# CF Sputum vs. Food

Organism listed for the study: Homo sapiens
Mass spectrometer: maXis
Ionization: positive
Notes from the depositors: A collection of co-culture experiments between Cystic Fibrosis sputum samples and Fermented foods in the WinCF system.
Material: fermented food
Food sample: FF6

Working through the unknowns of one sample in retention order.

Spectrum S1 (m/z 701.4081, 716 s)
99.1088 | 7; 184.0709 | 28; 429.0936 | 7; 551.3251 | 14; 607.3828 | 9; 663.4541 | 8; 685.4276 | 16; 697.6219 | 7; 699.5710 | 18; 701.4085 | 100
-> No formula scored well. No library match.

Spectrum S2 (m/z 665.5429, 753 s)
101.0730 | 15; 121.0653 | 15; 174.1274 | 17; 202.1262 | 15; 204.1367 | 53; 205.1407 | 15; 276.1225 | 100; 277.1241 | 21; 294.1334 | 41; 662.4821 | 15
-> Low-mass fragments fit 174.1274 C12H16N+, 121.0653 C8H9O+. No formula scored well. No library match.

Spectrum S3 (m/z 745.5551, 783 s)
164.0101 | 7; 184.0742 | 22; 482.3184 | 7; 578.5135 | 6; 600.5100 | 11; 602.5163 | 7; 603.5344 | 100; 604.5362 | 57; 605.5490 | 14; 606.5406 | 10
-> Neutral losses: C2H8NO4P to 604.5362. No formula scored well. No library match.

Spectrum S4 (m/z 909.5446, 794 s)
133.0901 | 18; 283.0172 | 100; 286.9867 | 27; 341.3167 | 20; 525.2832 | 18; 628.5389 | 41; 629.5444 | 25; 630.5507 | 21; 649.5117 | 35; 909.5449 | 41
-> C47H83NaO13P+; most likely C47H83O13P as [M+Na]+. No structure assigned. Likely class: Glycerophospholipids.
